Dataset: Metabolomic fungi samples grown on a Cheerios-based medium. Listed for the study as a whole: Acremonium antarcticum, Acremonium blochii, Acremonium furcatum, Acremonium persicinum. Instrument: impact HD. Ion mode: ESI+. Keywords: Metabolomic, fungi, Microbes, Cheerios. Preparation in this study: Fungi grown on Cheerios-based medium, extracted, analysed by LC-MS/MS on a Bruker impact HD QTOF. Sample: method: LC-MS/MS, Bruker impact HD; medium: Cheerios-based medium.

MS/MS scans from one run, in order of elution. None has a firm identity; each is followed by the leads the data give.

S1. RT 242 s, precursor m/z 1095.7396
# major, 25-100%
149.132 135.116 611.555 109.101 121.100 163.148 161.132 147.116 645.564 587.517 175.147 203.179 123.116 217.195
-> Fragments with one fitting formula: 163.148 C12H19+, 161.132 C12H17+, 149.132 C11H17+, 147.116 C11H15+, 109.101 C8H13+.

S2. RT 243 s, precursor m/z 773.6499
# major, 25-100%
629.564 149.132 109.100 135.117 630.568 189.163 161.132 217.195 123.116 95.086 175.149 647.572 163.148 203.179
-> Fragments with one fitting formula: 163.148 C12H19+, 161.132 C12H17+, 135.117 C10H15+, 123.116 C9H15+, 95.086 C7H11+.

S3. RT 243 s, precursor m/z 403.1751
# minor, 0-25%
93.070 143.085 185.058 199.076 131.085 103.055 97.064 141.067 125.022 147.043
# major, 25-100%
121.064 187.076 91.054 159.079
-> Peaks explained: 187.076 C12H11O2+, 159.079 C11H11O+, 143.085 C11H11+, 121.064 C8H9O+, 93.070 C7H9+, 91.054 C7H7+. Tentative composition C22H27O7+. (p = 0.80)

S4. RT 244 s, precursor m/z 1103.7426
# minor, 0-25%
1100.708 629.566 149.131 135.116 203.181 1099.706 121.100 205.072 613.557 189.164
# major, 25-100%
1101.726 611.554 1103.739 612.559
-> Unassigned.

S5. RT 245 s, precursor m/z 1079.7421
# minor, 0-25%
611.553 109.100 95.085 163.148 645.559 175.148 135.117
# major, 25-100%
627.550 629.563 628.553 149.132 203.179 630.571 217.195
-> Fragments with one fitting formula: 163.148 C12H19+, 149.132 C11H17+, 135.117 C10H15+, 95.085 C7H11+.

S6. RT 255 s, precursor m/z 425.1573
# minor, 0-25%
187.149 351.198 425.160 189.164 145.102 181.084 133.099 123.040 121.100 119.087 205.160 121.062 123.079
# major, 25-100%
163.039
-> Fragments: 189.164 C14H21+, 187.149 C14H19+, 163.039 C9H7O3+. Tentative composition C22H26NaO7+. (p = 0.57)

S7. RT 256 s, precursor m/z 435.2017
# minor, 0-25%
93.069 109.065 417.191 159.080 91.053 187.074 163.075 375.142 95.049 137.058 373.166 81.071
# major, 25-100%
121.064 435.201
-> Losses from the precursor: H2O to 417.191. Peaks explained: 417.191 C23H29O7+, 159.080 C11H11O+, 121.064 C8H9O+, 109.065 C7H9O+, 93.069 C7H9+, 91.053 C7H7+. Tentative composition C23H31O8+. (p = 0.69)

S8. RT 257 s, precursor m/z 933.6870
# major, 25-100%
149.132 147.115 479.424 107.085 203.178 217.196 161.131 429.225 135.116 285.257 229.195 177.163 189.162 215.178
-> Fragments with one fitting formula: 149.132 C11H17+, 107.085 C8H11+.

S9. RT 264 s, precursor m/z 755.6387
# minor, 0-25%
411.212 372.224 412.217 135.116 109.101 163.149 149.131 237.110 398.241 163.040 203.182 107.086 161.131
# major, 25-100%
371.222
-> Fragments with one fitting formula: 163.149 C12H19+, 135.116 C10H15+, 109.101 C8H13+, 107.086 C8H11+.

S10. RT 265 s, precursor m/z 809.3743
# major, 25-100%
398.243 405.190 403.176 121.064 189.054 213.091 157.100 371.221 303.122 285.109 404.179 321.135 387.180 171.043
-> The ion at 405.190 would be the monomer if this is a proton-bound dimer. Fragments with one fitting formula: 157.100 C12H13+.

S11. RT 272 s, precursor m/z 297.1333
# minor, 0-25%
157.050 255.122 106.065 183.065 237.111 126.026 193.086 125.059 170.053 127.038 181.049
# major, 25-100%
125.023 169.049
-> Losses from the precursor: C2H2O to 255.122. Fragment formulas: 169.049 C8H9O4+, 125.023 C6H5O3+. C15H21O6+; most likely C15H20O6 as [M+H]+. No structure assigned. (p = 0.81)

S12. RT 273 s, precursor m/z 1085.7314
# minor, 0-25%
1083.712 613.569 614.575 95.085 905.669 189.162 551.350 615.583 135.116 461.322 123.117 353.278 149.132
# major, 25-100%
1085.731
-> Losses from the precursor: C6H12O6 to 905.669. Fragments with one fitting formula: 149.132 C11H17+, 135.116 C10H15+, 123.117 C9H15+, 95.085 C7H11+.

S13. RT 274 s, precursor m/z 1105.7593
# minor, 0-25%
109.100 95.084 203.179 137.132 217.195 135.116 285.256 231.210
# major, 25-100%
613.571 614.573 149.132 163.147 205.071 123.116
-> Fragments with one fitting formula: 163.147 C12H19+, 149.132 C11H17+, 137.132 C10H17+, 135.116 C10H15+, 123.116 C9H15+.

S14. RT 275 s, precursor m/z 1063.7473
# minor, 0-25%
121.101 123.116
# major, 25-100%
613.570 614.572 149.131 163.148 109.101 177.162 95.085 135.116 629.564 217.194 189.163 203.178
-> Fragments with one fitting formula: 163.148 C12H19+, 135.116 C10H15+, 121.101 C9H13+, 109.101 C8H13+, 95.085 C7H11+.

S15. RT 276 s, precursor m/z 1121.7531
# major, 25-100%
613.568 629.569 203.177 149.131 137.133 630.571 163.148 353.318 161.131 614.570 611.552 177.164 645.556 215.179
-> Fragments with one fitting formula: 163.148 C12H19+, 137.133 C10H17+.
